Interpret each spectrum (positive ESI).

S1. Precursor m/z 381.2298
71.0494 46 C4H7O+
81.0700 45 C6H9+
85.0648 40 C5H9O+
93.0698 55 C7H9+
95.0491 63 C6H7O+
95.0855 60 C7H11+
97.0648 49 C6H9O+
99.0440 119 C5H7O2+
107.0855 64 C8H11+
109.0648 78 C7H9O+
111.0804 47 C7H11O+
119.0855 39 C9H11+
123.0804 58
125.0597 41 C7H9O2+
125.0960 100
127.0753 38 C7H11O2+
127.1117 39 C8H15O+
133.1010 40
135.0803 53
149.0962 51
153.0911 46 C9H13O2+
165.0910 47 C10H13O2+
189.1119 43 C9H17O4+
227.1276 51 C12H19O4+
323.1823 49
345.1563 47
363.1783 43
381.2250 999 precursor
Interpretation: Best ion formula, uncertain: C21H33O6+. Confidence 0.74. Elutes at 2.4 min.

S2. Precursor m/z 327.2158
59.0496 999 C3H7O+
71.0494 148 C4H7O+
81.0700 84 C6H9+
83.0492 113 C5H7O+
85.0649 89 C5H9O+
93.0699 163 C7H9+
95.0491 97 C6H7O+
95.0855 103 C7H11+
97.0647 59 C6H9O+
97.1012 55 C7H13+
99.0440 204 C5H7O2+
99.0804 90 C6H11O+
101.0597 56 C5H9O2+
105.0698 72 C8H9+
107.0855 245 C8H11+
109.0648 181 C7H9O+
111.0804 57 C7H11O+
119.0855 59 C9H11+
121.1011 64
123.0803 101
125.0961 221
127.0753 166 C7H11O2+
133.1012 77
135.0804 57
143.1067 80 C8H15O2+
149.0961 55
153.0910 54 C9H13O2+
163.1118 64 C11H15O+
Interpretation: Ion C18H31O5+, likely [M+H]+ of C18H30O5; structure open. Confidence 0.85. Elutes at 2.4 min.

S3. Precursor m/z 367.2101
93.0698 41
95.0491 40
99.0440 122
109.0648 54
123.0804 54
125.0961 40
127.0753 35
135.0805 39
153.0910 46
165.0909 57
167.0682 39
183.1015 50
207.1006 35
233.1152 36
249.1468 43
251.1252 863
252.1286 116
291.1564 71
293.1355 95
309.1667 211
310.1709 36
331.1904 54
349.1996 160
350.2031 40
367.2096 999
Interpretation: Probably not a sample metabolite as such: magnesium adduct ion, MgC16H36O5Cl+. Confidence 0.67. Elutes at 2.4 min.

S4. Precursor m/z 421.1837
59.0496 427 C3H7O+
60.0448 879
71.0494 262 C4H7O+
81.0700 343 C6H9+
83.0492 299 C5H7O+
85.0649 283 C5H9O+
93.0699 364 C7H9+
95.0491 404 C6H7O+
95.0855 340 C7H11+
97.0648 360 C6H9O+
99.0440 509 C5H7O2+
107.0855 426 C8H11+
109.0648 449 C7H9O+
109.1011 252 C8H13+
111.0804 335 C7H11O+
121.0647 255 C8H9O+
123.0804 435
125.0597 268 C7H9O2+
125.0961 577
135.0804 255
139.0755 287 C8H11O2+
141.0909 245 C8H13O2+
143.1066 276 C8H15O2+
149.0597 999 C9H9O2+
149.0962 304
153.0910 278 C9H13O2+
229.0741 267
421.1787 599
Interpretation: Best ion formula, uncertain: C22H29O8+. Another ion of the same compound would help confirm this. Confidence 0.64. Elutes at 2.4 min.

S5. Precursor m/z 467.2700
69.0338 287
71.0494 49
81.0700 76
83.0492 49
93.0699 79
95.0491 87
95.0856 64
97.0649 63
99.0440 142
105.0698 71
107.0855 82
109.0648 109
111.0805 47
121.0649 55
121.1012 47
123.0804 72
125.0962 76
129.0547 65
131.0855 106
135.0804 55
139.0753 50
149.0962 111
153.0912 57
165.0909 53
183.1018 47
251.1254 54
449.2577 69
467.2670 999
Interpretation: Precursor loses H2O to 449.2577. Tentative formulas, best first: C31H35N2O2+ 0.55; C19H39N4O9+ 0.38. The first would be C31H34N2O2 as [M+H]+. Under C31H35N2O2+: assigned ions: 449.2577 C31H33N2O+, 165.0909 C10H13O2+, 153.0912 C9H13O2+, 139.0753 C8H11O2+, 131.0855 C10H11+, 121.0649 C8H9O+, 111.0805 C7H11O+, 109.0648 C7H9O+, 107.0855 C8H11+, 105.0698 C8H9+, 99.0440 C5H7O2+, 97.0649 C6H9O+, 95.0856 C7H11+, 95.0491 C6H7O+, 93.0699 C7H9+, 83.0492 C5H7O+, 81.0700 C6H9+, 71.0494 C4H7O+, 69.0338 C4H5O+. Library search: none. Elutes at 2.4 min.

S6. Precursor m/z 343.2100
59.0496 614 C3H7O+
71.0494 295 C4H7O+
81.0700 306 C6H9+
83.0492 277 C5H7O+
93.0699 282 C7H9+
95.0491 346 C6H7O+
95.0855 373 C7H11+
97.0648 306 C6H9O+
99.0440 719 C5H7O2+
107.0855 432 C8H11+
109.0647 420 C7H9O+
111.0804 530 C7H11O+
123.0804 401
125.0596 448 C7H9O2+
125.0960 487
127.0752 596 C7H11O2+
135.0803 268
151.0755 314 C9H11O2+
153.0910 341 C9H13O2+
163.0753 277 C10H11O2+
163.1117 328 C11H15O+
165.0910 326 C10H13O2+
169.0860 476 C9H13O3+
181.0495 999 C9H9O4+
183.1017 345 C10H15O3+
291.1589 725 C17H23O4+ (loss of CH8O2)
307.1899 426 C18H27O4+ (loss of 2 H2O)
309.1690 777 C17H25O5+ (loss of CH6O)
Interpretation: Ion C18H31O6+, likely [M+H]+ of C18H30O6; structure open. Confidence 0.80. Elutes at 2.4 min.

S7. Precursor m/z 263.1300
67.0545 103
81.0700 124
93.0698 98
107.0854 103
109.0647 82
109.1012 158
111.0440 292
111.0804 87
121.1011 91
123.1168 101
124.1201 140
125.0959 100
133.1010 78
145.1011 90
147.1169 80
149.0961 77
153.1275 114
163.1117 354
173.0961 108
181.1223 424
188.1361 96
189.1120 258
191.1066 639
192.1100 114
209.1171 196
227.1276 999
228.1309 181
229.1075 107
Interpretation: Low-mass fragments fit 147.1169 C11H15+, 145.1011 C11H13+, 123.1168 C9H15+, 109.1012 C8H13+, 107.0854 C8H11+, 93.0698 C7H9+, 81.0700 C6H9+, 67.0545 C5H7+. Tentative formulas, best first: C12H23O4S+ 0.24. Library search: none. Elutes at 2.4 min.

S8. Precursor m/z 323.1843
59.0496 170 C3H7O+
71.0494 139 C4H7O+
81.0700 124 C6H9+
85.0648 119 C5H9O+
93.0699 179 C7H9+
95.0491 178 C6H7O+
95.0855 193 C7H11+
97.0648 152 C6H9O+
99.0440 330 C5H7O2+
107.0855 209 C8H11+
109.0648 279 C7H9O+
109.1012 120 C8H13+
111.0804 388 C7H11O+
115.0753 141 C6H11O2+
119.0855 141 C9H11+
123.0804 252
125.0598 122 C7H9O2+
125.0961 221
135.0804 271
137.0597 125 C8H9O2+
139.0754 133 C8H11O2+
149.0960 176
153.0910 168 C9H13O2+
165.0910 154 C10H13O2+
207.0994 304
287.1632 137 C18H23O3+ (loss of 2 H2O)
305.1736 207 C18H25O4+ (loss of H2O)
323.1830 999 precursor
Interpretation: The ion is C18H27O5+. This scan alone may not settle the call. Confidence 0.97. Elutes at 2.4 min.

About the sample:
Source: Homo sapiens
Instrument: Q Exactive
Study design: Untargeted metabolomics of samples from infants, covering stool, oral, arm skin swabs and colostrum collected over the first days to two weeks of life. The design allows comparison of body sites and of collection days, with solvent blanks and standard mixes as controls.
Run details: extract: ethanol-water (9:1); time: day 2; method: C18 reverse phase, positive ESI, Q Exactive; material: oral cavity swab
Tags: SEED, untargeted metabolomics, fecal
